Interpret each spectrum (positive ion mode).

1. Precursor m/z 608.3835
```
89.059 (100) = C4H9O2+
90.062 (19)
113.994 (9)
133.091 (10)
283.207 (18)
319.801 (10)
355.706 (37)
412.691 (7)
413.292 (10) = C23H41O6+
```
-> [M+NH4]+ of C26H54O14, probably HO-PEG13-OH, OCCOCCOCCOCCOCCOCCOCCOCCOCCOCCOCCOCCOCCO. This scan alone may not settle the call. RT 891 s.
Candidates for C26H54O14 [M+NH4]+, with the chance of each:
HO-PEG13-OH, OCCOCCOCCOCCOCCOCCOCCOCCOCCOCCOCCOCCOCCO (0.81)
other (0.19)

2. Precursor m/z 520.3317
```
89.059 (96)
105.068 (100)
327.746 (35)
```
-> Ion formula C22H50NO12+; adduct and structure open. This scan alone may not settle the call. Much of the strong signal is not assigned to this ion. RT 892 s.

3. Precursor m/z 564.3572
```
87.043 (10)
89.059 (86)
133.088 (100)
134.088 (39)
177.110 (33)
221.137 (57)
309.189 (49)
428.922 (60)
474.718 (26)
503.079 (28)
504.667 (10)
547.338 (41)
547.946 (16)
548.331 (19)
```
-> Tentative composition C24H54NO13+. RT 899 s.

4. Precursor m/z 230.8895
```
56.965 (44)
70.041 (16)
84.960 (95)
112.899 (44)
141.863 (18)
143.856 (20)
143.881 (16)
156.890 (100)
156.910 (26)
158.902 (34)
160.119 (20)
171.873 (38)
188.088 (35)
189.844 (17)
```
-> Likely inorganic or metal-containing ion. RT 901 s.

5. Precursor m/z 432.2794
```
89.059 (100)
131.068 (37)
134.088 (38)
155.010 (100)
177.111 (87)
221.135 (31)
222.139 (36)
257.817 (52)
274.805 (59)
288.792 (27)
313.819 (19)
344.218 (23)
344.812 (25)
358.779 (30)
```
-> Tentative composition C18H42NO10+. This scan alone may not settle the call. Much of the strong signal is not assigned to this ion. RT 903 s.

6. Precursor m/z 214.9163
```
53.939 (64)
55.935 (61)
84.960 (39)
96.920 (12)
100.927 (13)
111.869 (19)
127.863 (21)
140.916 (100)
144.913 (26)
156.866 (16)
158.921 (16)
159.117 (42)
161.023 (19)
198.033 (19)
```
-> Likely inorganic or metal-containing ion. RT 908 s.

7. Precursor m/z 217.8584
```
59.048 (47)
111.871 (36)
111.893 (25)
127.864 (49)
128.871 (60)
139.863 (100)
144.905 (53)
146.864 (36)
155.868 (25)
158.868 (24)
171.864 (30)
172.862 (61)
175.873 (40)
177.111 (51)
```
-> Likely inorganic or metal-containing ion. RT 909 s.

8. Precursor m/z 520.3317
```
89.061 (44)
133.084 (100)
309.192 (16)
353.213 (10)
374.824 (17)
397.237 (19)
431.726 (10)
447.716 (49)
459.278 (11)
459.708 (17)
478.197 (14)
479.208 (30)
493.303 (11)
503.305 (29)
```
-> Tentative composition C22H50NO12+. Much of the strong signal is not assigned to this ion. RT 914 s.

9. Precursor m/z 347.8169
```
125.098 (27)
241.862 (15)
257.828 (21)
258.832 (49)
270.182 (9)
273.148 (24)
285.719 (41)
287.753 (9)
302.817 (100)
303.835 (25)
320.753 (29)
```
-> Likely inorganic or metal-containing ion. RT 915 s.

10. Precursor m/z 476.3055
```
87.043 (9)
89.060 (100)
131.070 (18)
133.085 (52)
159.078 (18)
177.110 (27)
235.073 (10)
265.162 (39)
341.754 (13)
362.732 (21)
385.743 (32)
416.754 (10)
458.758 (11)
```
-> [M+NH4]+ of C20H42O11, probably decaethylene glycol, OCCOCCOCCOCCOCCOCCOCCOCCOCCOCCO. RT 915 s.

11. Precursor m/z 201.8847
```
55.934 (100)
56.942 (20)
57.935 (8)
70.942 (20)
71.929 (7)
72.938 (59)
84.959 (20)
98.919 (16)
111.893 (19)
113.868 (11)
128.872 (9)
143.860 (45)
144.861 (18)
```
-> Likely inorganic or metal-containing ion. RT 917 s.

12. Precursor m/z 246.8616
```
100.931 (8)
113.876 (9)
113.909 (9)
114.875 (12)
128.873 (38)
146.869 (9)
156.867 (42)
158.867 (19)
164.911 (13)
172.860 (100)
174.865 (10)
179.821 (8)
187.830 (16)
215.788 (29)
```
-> Likely inorganic or metal-containing ion. RT 920 s.

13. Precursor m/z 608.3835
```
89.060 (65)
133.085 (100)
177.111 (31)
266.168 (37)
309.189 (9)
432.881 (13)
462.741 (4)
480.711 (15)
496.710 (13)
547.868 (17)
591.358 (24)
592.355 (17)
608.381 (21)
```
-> Tentative composition C26H58NO14+. This scan alone may not settle the call. RT 921 s.

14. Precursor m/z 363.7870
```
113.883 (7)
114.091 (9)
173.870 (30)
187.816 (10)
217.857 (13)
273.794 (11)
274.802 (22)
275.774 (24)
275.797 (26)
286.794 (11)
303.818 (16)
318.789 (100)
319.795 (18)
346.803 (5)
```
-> Likely inorganic or metal-containing ion. RT 927 s.

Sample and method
Organism: Tunicata
Mass spectrometer: 6545 Q-TOF LC/MS
Preparation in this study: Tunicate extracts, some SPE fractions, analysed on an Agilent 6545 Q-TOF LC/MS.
Material: tunicate
Method: Agilent 6545 Q-TOF LC/MS
Project: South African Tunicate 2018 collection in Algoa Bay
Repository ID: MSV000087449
